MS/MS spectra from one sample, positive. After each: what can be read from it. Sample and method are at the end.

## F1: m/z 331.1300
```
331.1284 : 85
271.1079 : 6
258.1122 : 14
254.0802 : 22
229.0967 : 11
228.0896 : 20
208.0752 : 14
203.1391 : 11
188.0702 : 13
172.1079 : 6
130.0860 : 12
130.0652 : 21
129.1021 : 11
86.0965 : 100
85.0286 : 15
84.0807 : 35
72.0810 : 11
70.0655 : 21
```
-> By mass alone: 130.0860 C6H12NO2+, 130.0652 C9H8N+, 129.1021 C6H13N2O+, 86.0965 C5H12N+, 85.0286 C4H5O2+, 84.0807 C5H10N+, 72.0810 C4H10N+, 70.0655 C4H8N+. Possible markers: 130.0652 (indole methylene), 86.0965 (leucine or isoleucine immonium), 84.0807 (lysine or pipecolate immonium). RT = 46 s

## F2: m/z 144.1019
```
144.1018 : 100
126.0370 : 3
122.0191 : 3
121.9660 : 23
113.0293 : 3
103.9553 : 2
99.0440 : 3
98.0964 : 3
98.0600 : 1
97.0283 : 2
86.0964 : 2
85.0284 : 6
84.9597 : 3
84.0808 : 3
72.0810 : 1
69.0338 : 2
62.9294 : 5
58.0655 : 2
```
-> Best ion formula, uncertain: C7H14NO2+. The call may need more than this one scan. RT = 46 s

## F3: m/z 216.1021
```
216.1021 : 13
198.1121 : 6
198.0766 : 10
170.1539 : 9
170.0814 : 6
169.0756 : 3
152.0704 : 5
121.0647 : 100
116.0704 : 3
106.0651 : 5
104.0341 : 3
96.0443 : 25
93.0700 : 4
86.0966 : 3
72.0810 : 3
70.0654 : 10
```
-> C13H14NO2+; most likely C13H13NO2 as [M+H]+. No structure assigned. Estimated probability 0.75. RT = 47 s.
Structure candidates for C13H14NO2 [M]+, most likely first: Oc1ccc(CC[n+]2cccc(O)c2)cc1 (in silico), p=0.19; something else, p=0.81
Peak formulas, by exact mass: 70.0654 C4H8N+; 96.0443 C5H6NO+; 106.0651 C7H8N+; 121.0647 C8H9O+ (C5H5NO lost); 152.0704 C8H10NO2+ (C5H4 lost); 216.1021 precursor

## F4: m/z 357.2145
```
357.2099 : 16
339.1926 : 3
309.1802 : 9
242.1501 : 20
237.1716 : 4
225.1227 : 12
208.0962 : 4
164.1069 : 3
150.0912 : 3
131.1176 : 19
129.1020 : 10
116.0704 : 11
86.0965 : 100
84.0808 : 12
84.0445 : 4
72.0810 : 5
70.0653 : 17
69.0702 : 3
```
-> Tentatively Ile-Gln-Pro, CCC(C)C(N)C(=O)NC(CCC(N)=O)C(=O)N1CCCC1C(=O)O or a related isomer (C16H28N4O5, [M+H]+). Estimated probability 0.51. RT = 48 s.
Peak formulas, by exact mass: 70.0653 C4H8N+; 72.0810 C4H10N+; 84.0445 C4H6NO+; 84.0808 C5H10N+; 86.0965 C5H12N+; 116.0704 C5H10NO2+; 129.1020 C6H13N2O+; 131.1176 C6H15N2O+; 208.0962 C11H14NO3+; 225.1227 C11H17N2O3+; 242.1501 C11H20N3O3+; 357.2099 precursor

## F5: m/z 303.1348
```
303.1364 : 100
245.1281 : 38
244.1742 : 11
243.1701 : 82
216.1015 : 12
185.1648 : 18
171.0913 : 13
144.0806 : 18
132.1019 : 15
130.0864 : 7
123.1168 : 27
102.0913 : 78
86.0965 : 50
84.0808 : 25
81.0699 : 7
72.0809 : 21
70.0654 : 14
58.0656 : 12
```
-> By mass alone: 171.0913 C11H11N2+, 144.0806 C10H10N+, 132.1019 C6H14NO2+, 130.0864 C6H12NO2+, 123.1168 C9H15+, 102.0913 C5H12NO+, 86.0965 C5H12N+, 84.0808 C5H10N+, 81.0699 C6H9+, 72.0809 C4H10N+, 70.0654 C4H8N+, 58.0656 C3H8N+. Possible markers: 86.0965 (leucine or isoleucine immonium), 84.0808 (lysine or pipecolate immonium), 70.0654 (proline immonium). RT = 48 s

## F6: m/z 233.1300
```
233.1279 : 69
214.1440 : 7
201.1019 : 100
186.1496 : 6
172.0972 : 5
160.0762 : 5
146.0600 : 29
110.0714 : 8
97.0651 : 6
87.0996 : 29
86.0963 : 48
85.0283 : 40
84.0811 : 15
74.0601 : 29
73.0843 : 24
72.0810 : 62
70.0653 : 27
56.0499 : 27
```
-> By mass alone: 97.0651 C6H9O+, 86.0963 C5H12N+, 85.0283 C4H5O2+, 84.0811 C5H10N+, 74.0601 C3H8NO+, 72.0810 C4H10N+, 70.0653 C4H8N+, 56.0499 C3H6N+. Possible markers: 86.0963 (leucine or isoleucine immonium), 84.0811 (lysine or pipecolate immonium), 70.0653 (proline immonium). RT = 48 s

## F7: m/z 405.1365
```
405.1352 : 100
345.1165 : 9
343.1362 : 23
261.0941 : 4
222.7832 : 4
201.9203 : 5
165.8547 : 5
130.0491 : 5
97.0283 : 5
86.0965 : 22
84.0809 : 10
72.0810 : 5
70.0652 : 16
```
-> Neutral losses: C2H4O2 to 345.1165. By mass alone: 97.0283 C5H5O2+, 86.0965 C5H12N+, 84.0809 C5H10N+, 72.0810 C4H10N+, 70.0652 C4H8N+. Possible markers: 86.0965 (leucine or isoleucine immonium), 84.0809 (lysine or pipecolate immonium), 70.0652 (proline immonium). RT = 49 s

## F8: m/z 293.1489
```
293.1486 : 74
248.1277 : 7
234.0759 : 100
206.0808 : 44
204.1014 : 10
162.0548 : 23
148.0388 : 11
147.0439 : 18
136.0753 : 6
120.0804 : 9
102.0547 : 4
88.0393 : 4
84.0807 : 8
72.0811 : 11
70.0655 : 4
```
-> Best ion formula, uncertain: C15H21N2O4+. Another ion of the same compound would help confirm this. Estimated probability 0.60. RT = 49 s.
Peak formulas, by exact mass: 72.0811 C4H10N+; 84.0807 C5H10N+; 120.0804 C8H10N+; 136.0753 C8H10NO+; 147.0439 C9H7O2+; 148.0388 C8H6NO2+; 162.0548 C9H8NO2+; 204.1014 C12H14NO2+ (C3H7NO2 lost); 206.0808 C11H12NO3+ (C4H9NO lost); 234.0759 C12H12NO4+ (C3H9N lost); 248.1277 C14H18NO3+ (CH3NO lost); 293.1486 precursor

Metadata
Source given for the study: C57BL/6N
Mass spectrometer: Q Exactive
Preparation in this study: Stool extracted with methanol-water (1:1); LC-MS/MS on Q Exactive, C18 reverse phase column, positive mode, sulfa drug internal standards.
Material: control food
Method: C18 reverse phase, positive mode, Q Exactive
Extract: methanol-water (1:1)
Time: pre sleep deprivation
Latitude and longitude as deposited: 42.06 N, 87.67 W
Data set: ONR Primary - Stool
